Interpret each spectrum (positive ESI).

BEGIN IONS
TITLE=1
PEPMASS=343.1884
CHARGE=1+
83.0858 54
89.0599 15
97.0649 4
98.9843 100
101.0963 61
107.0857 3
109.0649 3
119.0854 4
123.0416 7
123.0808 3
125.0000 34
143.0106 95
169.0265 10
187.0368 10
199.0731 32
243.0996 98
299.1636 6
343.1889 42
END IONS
[M+H]+ of C14H31O7P; best candidate, uncertain: bis(2-butoxyethyl) 2-hydroxyethyl phosphate, CCCCOCCOP(=O)(OCCO)OCCOCCCC. Likely class: Organic phosphoric acids and derivatives. (p = 0.63). RT = 8.2 min.
Possible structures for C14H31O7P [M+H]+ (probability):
- bis(2-butoxyethyl) 2-hydroxyethyl phosphate, CCCCOCCOP(=O)(OCCO)OCCOCCCC: 0.63
- CCCCOCCOCCOP(=O)(O)OCCOCCCC (in silico): 0.05
- something else: 0.32

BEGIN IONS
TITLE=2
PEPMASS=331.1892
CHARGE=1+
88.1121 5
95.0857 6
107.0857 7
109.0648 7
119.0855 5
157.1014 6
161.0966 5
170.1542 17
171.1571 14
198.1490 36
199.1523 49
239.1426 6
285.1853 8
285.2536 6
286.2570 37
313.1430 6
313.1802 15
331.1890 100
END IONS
Ion formula probably C20H27O4+. A better scan would help confirm this. RT = 8.1 min

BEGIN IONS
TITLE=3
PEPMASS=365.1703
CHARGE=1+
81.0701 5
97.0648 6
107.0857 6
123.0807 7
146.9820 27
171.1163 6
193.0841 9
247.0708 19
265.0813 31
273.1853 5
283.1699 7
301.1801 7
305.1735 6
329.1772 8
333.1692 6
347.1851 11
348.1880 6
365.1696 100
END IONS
[M+Na]+ of C14H31O7P; a weak lead is bis(2-butoxyethyl) 2-hydroxyethyl phosphate, CCCCOCCOP(=O)(OCCO)OCCOCCCC or something close to it. Likely class: Organic phosphoric acids and derivatives. (p = 0.51). RT = 8.2 min.
Possible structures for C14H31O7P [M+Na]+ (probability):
- bis(2-butoxyethyl) 2-hydroxyethyl phosphate, CCCCOCCOP(=O)(OCCO)OCCOCCCC: 0.33
- something else: 0.67

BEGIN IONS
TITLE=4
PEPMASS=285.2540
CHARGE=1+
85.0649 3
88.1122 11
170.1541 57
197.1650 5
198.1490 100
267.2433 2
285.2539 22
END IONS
[M+H]+ of C16H32N2O2; best candidate, uncertain: N,N'-dipentylhexanediamide, CCCCCNC(=O)CCCCC(=O)NCCCCC. Likely class: Fatty Acyls. (p = 0.59). RT = 8.2 min.
Possible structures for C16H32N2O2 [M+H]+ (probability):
- N,N'-dipentylhexanediamide, CCCCCNC(=O)CCCCC(=O)NCCCCC: 0.59
- N,N'-bis(3-methylbutyl)hexanediamide, CC(C)CCNC(=O)CCCCC(=O)NCCC(C)C: 0.06
- something else: 0.35

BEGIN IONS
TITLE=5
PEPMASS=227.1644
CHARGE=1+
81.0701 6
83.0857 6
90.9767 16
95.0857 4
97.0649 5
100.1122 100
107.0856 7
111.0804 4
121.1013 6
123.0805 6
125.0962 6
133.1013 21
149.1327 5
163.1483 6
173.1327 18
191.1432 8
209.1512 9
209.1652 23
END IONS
Precursor loses 3 H2O to 173.1327. Ion C13H23O3+, likely [M+H]+ of C13H22O3; structure open. Some main peaks are unassigned, so the spectrum may be mixed. RT = 8.2 min

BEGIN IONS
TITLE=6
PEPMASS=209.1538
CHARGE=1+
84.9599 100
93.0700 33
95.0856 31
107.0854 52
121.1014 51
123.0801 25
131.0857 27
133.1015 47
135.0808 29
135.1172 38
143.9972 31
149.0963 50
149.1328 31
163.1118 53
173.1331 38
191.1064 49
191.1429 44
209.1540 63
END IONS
Precursor loses H2O to 191.1429, 2 H2O to 173.1331, C2H6O to 163.1118, C2H4O2 to 149.1328. Composition C13H21O2+; not identified further. (p = 1.00). RT = 8.2 min

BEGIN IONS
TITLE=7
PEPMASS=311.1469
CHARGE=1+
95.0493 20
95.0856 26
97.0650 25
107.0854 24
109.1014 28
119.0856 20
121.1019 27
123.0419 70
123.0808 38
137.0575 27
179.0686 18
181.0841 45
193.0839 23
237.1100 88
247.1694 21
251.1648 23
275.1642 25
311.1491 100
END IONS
Fragments with one fitting formula: 121.1019 C9H13+, 119.0856 C9H11+, 109.1014 C8H13+, 107.0854 C8H11+, 97.0650 C6H9O+, 95.0856 C7H11+, 95.0493 C6H7O+. Ranked ion formulas (unconfirmed): C14H24NaO6+ 0.09. RT = 8.1 min

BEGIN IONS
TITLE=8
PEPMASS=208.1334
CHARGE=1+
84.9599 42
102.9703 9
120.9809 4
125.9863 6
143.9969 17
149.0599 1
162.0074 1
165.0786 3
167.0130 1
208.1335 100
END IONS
Ion formula probably C12H18NO2+. RT = 8.1 min

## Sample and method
Source given for the study: environmental samples
Acquired on: Q Exactive
Material: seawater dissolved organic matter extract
Setting: dark incubation experiment
Extract: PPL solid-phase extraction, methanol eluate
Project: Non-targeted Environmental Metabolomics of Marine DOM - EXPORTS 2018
